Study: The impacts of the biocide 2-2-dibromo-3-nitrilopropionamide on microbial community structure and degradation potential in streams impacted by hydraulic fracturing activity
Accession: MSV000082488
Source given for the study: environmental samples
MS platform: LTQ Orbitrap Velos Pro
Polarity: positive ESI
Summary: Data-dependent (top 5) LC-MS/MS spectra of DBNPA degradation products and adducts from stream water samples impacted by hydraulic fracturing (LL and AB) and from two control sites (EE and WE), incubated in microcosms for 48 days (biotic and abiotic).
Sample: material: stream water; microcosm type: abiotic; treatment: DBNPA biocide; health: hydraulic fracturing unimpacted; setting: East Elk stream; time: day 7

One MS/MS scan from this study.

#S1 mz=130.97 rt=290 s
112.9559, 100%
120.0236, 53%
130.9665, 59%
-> Likely inorganic or metal-containing ion. A better scan would help confirm this.
